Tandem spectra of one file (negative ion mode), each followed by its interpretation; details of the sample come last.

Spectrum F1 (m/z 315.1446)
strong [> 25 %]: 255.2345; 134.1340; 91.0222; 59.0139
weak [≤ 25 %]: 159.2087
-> Best ion formula, uncertain: C15H23O7-. A better scan would help confirm this. The spectrum may be mixed. tR 20.7 min. Energy setting: 30.

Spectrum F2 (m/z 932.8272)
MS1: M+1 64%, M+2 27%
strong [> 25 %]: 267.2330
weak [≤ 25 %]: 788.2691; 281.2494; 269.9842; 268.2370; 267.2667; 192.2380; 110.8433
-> Best ion formula, uncertain: C58H110NO7-. Estimated probability 0.66. tR 20.7 min. Energy setting: 30.
Fragment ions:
- 267.2330 C17H31O2-
- 281.2494 C18H33O2-

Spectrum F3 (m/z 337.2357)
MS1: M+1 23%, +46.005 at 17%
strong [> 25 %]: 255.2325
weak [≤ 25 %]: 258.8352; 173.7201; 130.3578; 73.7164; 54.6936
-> C18H34NaO4-; most likely C17H34O2 as [M-H+HCOONa]-. No structure assigned. Another ion of the same compound would help confirm this. Estimated probability 0.82. tR 20.7 min. Energy setting: 30.
Fragment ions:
- 255.2325 C16H31O2- (C2H3NaO2 lost)

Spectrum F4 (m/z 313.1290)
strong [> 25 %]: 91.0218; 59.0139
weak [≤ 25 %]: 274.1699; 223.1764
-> Best ion formula, uncertain: C15H21O7-. Another ion of the same compound would help confirm this. Much of the strong signal is not assigned to this ion. The spectrum may be mixed. tR 20.7 min. Energy setting: 30.

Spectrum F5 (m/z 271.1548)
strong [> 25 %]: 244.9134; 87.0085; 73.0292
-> Composition C14H23O5-; not identified further. A better scan would help confirm this. Estimated probability 0.91. The spectrum may be mixed. tR 20.7 min. Energy setting: 30.
Fragment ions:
- 73.0292 C3H5O2-
- 87.0085 C3H3O3-

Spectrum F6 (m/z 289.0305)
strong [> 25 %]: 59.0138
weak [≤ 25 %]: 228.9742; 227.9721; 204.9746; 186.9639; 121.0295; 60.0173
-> Candidate ion formulas, none certain: C9H9N2O9- 0.64. The first would be C9H10N2O9 as [M-H]-. Assuming C9H9N2O9-: main product ions: 204.9746 C4HN2O8-, 59.0138 C2H3O2-. The spectrum may be mixed. tR 20.7 min. Energy setting: 30.

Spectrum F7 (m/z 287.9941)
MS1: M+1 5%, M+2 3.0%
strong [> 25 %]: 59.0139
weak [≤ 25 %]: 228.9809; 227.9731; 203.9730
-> Mass differences fit C2H4O2 to 227.9731. Candidate ion formulas, none certain: C6H11NO8PS- 0.49. tR 20.7 min. Energy setting: 30.

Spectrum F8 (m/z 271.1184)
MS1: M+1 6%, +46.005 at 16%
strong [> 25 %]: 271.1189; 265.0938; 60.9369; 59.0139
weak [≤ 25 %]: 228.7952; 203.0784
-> Composition C13H19O6-; not identified further. A better scan would help confirm this. tR 20.7 min. Energy setting: 30.

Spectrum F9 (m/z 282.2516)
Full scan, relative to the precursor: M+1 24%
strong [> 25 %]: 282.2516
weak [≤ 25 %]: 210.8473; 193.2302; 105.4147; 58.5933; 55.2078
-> Best ion formula, uncertain: C18H33O2-. The selected precursor is its M+1 isotope peak. tR 20.7 min. Energy setting: 30.

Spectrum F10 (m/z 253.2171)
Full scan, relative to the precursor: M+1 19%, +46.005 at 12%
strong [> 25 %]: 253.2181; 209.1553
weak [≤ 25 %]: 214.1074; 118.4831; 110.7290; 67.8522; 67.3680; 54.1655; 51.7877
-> Composition C16H29O2-; not identified further. A better scan would help confirm this. tR 20.7 min. Energy setting: 30.

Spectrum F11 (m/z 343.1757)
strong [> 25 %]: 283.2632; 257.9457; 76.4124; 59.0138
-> Best ion formula, uncertain: C17H27O7-. Much of the strong signal is not assigned to this ion. The spectrum may be mixed. tR 20.7 min. Energy setting: 30.

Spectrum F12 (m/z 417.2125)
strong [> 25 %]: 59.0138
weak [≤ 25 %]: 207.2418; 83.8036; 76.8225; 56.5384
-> Composition C20H33O9-; not identified further. A better scan would help confirm this. Estimated probability 0.95. The spectrum may be mixed. tR 20.7 min. Energy setting: 30.
Fragment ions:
- 59.0138 C2H3O2-

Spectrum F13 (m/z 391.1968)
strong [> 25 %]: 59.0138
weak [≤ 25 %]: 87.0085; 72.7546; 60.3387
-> Best ion formula, uncertain: C18H31O9-. Estimated probability 0.81. The spectrum may be mixed. tR 20.7 min. Energy setting: 30.
Fragment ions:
- 59.0138 C2H3O2-
- 87.0085 C3H3O3-

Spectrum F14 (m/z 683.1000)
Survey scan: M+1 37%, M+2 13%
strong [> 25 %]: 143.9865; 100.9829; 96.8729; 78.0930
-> Reads as inorganic or metal-containing ion. Estimated probability 0.65. tR 20.7 min. Energy setting: 30.

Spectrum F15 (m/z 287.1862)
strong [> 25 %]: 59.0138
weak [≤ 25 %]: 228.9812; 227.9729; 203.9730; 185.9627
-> Best ion formula, uncertain: C15H27O5-. Another ion of the same compound would help confirm this. Estimated probability 0.89. The spectrum may be mixed. tR 20.7 min. Energy setting: 30.
Fragment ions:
- 59.0138 C2H3O2-

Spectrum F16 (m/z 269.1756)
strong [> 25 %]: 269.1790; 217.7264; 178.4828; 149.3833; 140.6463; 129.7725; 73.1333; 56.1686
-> Best ion formula, uncertain: C15H25O4-. A better scan would help confirm this. The spectrum may be mixed. tR 20.7 min. Energy setting: 30.

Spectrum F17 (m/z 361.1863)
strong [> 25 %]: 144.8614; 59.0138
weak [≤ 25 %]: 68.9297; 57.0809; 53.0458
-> Best ion formula, uncertain: C17H29O8-. Estimated probability 0.85. The spectrum may be mixed. tR 20.7 min. Energy setting: 30.
Fragment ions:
- 59.0138 C2H3O2-

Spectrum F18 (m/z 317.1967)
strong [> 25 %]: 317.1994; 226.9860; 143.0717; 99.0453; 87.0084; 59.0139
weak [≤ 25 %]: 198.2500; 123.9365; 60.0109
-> Best ion formula, uncertain: C16H29O6-. Estimated probability 0.57. The spectrum may be mixed. tR 20.7 min. Energy setting: 30.
Fragment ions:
- 59.0139 C2H3O2-
- 87.0084 C3H3O3-
- 99.0453 C5H7O2-
- 143.0717 C7H11O3-
- 317.1994 C16H29O6- (precursor)

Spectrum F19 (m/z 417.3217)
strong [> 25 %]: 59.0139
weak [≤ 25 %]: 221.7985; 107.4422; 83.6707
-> Composition C23H45O6-; not identified further. A better scan would help confirm this. Estimated probability 0.96. The spectrum may be mixed. tR 20.7 min. Energy setting: 30.
Fragment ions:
- 59.0139 C2H3O2-

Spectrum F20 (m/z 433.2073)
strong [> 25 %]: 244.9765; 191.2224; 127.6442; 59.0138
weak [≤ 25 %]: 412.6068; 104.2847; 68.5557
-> Best ion formula, uncertain: C20H33O10-. A better scan would help confirm this. Much of the strong signal is not assigned to this ion. The spectrum may be mixed. tR 20.7 min. Energy setting: 30.

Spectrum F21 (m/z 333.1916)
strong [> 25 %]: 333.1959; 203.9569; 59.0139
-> Composition C16H29O7-; not identified further. A better scan would help confirm this. Estimated probability 0.92. The spectrum may be mixed. tR 20.7 min. Energy setting: 30.
Fragment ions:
- 59.0139 C2H3O2-

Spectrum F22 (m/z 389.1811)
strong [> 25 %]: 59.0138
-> Composition C18H29O9-; not identified further. A better scan would help confirm this. Estimated probability 0.95. The spectrum may be mixed. tR 20.8 min. Energy setting: 30.
Fragment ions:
- 59.0138 C2H3O2-

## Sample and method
Species: Caenorhabditis elegans
Instrument: Thermo Orbitrap ID-X Tribrid
Time: day 1 adult
Genotype: wild type
Medium: NGM plates with OP50, 51 mM NaCl
Material: whole worms (day 1 adults)
Method: negative mode lipidomics, C18
Run details: sample source: C.Elegans tissue
Project: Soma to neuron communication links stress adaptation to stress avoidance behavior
